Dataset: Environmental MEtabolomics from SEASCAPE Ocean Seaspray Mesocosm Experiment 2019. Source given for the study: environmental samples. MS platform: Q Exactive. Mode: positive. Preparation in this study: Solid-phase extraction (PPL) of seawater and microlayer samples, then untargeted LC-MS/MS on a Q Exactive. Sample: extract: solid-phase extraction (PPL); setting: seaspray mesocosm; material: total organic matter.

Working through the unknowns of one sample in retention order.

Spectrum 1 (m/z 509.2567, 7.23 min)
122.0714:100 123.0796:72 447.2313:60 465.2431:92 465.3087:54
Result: The ion is C21H42NaO12+. This ion alone may not settle the call.

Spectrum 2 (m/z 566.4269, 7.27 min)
96.0805:15[C6H10N+] 113.1069:5[C6H13N2+] 114.0911:61[C6H12NO+] 122.0711:10[C6H8N3+] 208.1809:6[C12H22N3+] 209.1647:88[C12H21N2O+] 210.1488:6[C12H20NO2+] 210.1678:16 226.1910:28[C12H24N3O+] 227.1754:11[C12H23N2O2+] 227.1950:6 228.1593:54[C12H22NO3+] 229.1627:10 321.2652:10[C18H33N4O+] 322.2484:100[C18H32N3O2+] 323.2533:33 339.2751:30[C18H35N4O2+] 340.2863:8 341.2418:31[C16H31N5O3+•] 342.2464:12 435.3323:48[C24H43N4O3+] 436.3360:28 452.3596:8[C24H46N5O3+] 453.3558:14[C25H47N3O4+•] 454.3465:9 509.2555:24 548.4327:27 549.4357:26
Result: Ion formula probably C30H56N5O5+.
Possible structures for C30H55N5O5 [M+H]+ (probability): O=C1CCCCCNC(=O)CCCCCNC(=O)CCCCCNC(=O)CCCCCNC(=O)CCCCCN1 (0.11); N#CCCCCCNC(=O)CCCCCNC(=O)CCCCCNC(=O)CCCCCNC(=O)CCCCCO (in silico) (0.07); something else (0.82)

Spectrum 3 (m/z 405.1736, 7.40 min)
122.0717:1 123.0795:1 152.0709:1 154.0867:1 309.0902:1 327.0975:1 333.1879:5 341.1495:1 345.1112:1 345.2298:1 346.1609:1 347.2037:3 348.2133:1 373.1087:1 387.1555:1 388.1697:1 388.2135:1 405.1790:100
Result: Small ions: 152.0709 C8H10NO2+, 122.0717 C6H8N3+.

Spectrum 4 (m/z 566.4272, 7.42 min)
96.0808:22[C6H10N+] 114.0913:56[C6H12NO+] 209.1651:91[C12H21N2O+] 210.1679:31 226.1913:26[C12H24N3O+] 228.1593:50[C12H22NO3+] 229.1626:20 322.2486:86[C18H32N3O2+] 323.2527:60 339.2769:17 340.2851:15[C20H38NO3+] 341.2428:27[C18H33N2O4+] 342.2469:22 435.3310:22 436.3360:47 453.3593:11[C28H45N4O+] 509.2570:100 549.4193:42
Result: Ion formula probably C30H56N5O5+. This scan alone may not settle the call.

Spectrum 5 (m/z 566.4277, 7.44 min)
96.0806:19[C6H10N+] 114.0912:55[C6H12NO+] 209.1649:96[C12H21N2O+] 210.1694:22 226.1914:30[C12H24N3O+] 227.1770:7 227.1967:8 228.1593:50[C12H22NO3+] 229.1635:13 321.2679:7 322.2486:100[C18H32N3O2+] 323.2530:40 339.2749:24[C18H35N4O2+] 340.2834:12 341.2417:32[C16H31N5O3+•] 342.2469:17 435.3325:33[C24H43N4O3+] 436.3369:27 452.3697:7 453.3602:13 454.3569:10 509.2727:59 548.4362:20 549.4408:24
Result: Tentatively O=C1CCCCCNC(=O)CCCCCNC(=O)CCCCCNC(=O)CCCCCNC(=O)CCCCCN1 (C30H55N5O5, [M+H]+). This scan alone may not settle the call.
Possible structures for C30H55N5O5 [M+H]+ (probability): O=C1CCCCCNC(=O)CCCCCNC(=O)CCCCCNC(=O)CCCCCNC(=O)CCCCCN1 (0.53); something else (0.47)

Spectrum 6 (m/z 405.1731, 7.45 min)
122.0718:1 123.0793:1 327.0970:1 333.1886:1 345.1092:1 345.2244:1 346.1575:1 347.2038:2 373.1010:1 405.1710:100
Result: Ion formula probably C16H30NaO10+. This ion alone may not settle the call.

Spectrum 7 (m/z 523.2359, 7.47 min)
91.0544:3 110.0716:3 119.0857:3 122.0710:16 123.0797:5[C8H11O+] 451.2608:3 465.1760:8 465.2299:100[C19H38NaO11+] 466.2330:10
Result: Ion formula probably C21H40NaO13+.
Possible structures for C21H40O13 [M+Na]+ (probability): COC(=O)COCCOCCOCCOCCOCCOCCOCCOCCOCC(=O)O (0.46); something else (0.54)

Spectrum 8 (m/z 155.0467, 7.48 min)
98.9840:100[H4O4P+] 116.9946:6 127.0154:13[C2H8O4P+] 155.0477:2[C4H12O4P+ (precursor)]
Result: [M+H]+ of C4H11O4P, probably Diethyl hydrogen phosphate, CCOP(=O)(O)OCC.
Possible structures for C4H11O4P [M+H]+ (probability): Diethyl hydrogen phosphate, CCOP(=O)(O)OCC (0.89); something else (0.11)

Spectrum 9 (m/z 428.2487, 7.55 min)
59.0489:6[C3H7O+] 84.0805:16 103.0387:5[C4H7O3+] 110.0709:6 117.0544:100[C5H9O3+] 122.0706:5 123.0792:10 124.0868:7 131.0699:7[C6H11O3+] 161.0800:6[C7H13O4+] 208.1695:12[C13H22NO+] 281.1060:5 392.2096:5
Result: Ion C18H38NO10+, likely [M+NH4]+ of C18H34O10; structure open. This scan alone may not settle the call.
Possible structures for C18H34O10 [M+NH4]+ (probability): CCOC(=O)CCOCCOCCOCCOCCOCCOCC(=O)OC (0.31); something else (0.69)

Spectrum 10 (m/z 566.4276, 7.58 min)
96.0804:15[C6H10N+] 114.0911:61[C6H12NO+] 209.1647:99[C12H21N2O+] 210.1492:7[C12H20NO2+] 210.1685:12 226.1907:24[C12H24N3O+] 227.1754:14[C12H23N2O2+] 228.1594:51[C12H22NO3+] 229.1636:8 321.2679:9 322.2486:100[C18H32N3O2+] 323.2536:28 339.2746:21[C18H35N4O2+] 341.2411:29[C16H31N5O3+•] 342.2499:9[C16H32N5O3+] 435.3325:47[C24H43N4O3+] 436.3360:20 452.3593:10[C24H46N5O3+] 453.3553:15[C25H47N3O4+•] 454.3506:8 509.2721:52 548.4183:24[C30H54N5O4+] 549.4390:16
Result: Ion formula probably C30H56N5O5+.
Possible structures for C30H55N5O5 [M+H]+ (probability): O=C1CCCCCNC(=O)CCCCCNC(=O)CCCCCNC(=O)CCCCCNC(=O)CCCCCN1 (0.11); N#CCCCCCNC(=O)CCCCCNC(=O)CCCCCNC(=O)CCCCCNC(=O)CCCCCO (in silico) (0.07); something else (0.82)

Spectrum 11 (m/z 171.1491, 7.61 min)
72.0443:19[C3H6NO+] 83.0854:5[C6H11+] 89.0709:41[C3H9N2O+] 113.0233:2 143.0856:2 143.1262:1 156.0935:2 171.1494:100[C9H19N2O+ (precursor)]
Result: Ion C9H19N2O+, likely [M+H]+ of C9H18N2O; structure open.
Possible structures for C9H18N2O [M+H]+ (probability): 3-Cyclohexyl-1,1-dimethylurea, CN(C)C(=O)NC1CCCCC1 (0.28); something else (0.72)

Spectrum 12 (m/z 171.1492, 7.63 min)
72.0442:18[C3H6NO+] 83.0854:6[C6H11+] 89.0708:40[C3H9N2O+] 113.0231:1 128.0619:1 143.0856:2 143.1264:1 145.0762:1 156.0934:1 171.1492:100[C9H19N2O+ (precursor)]
Result: Ion C9H19N2O+, likely [M+H]+ of C9H18N2O; structure open.
Possible structures for C9H18N2O [M+H]+ (probability): 3-Cyclohexyl-1,1-dimethylurea, CN(C)C(=O)NC1CCCCC1 (0.28); something else (0.72)

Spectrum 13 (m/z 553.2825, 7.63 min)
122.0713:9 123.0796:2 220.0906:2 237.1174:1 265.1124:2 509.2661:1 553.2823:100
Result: The ion is C23H46NaO13+. This ion alone may not settle the call.

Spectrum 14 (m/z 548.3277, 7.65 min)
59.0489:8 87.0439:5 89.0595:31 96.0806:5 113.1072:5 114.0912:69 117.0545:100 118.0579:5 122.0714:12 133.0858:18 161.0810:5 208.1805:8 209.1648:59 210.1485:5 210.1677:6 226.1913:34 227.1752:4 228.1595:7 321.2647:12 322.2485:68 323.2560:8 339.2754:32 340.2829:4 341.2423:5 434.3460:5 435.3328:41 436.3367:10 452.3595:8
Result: The ion is C23H50NO13+.

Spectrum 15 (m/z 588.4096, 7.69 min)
122.0713:100[C6H8N3+] 123.0791:41[C6H9N3+•]
Result: Tentatively O=C1CCCCCNC(=O)CCCCCNC(=O)CCCCCNC(=O)CCCCCNC(=O)CCCCCN1 (C30H55N5O5, [M+Na]+). This ion alone may not settle the call.
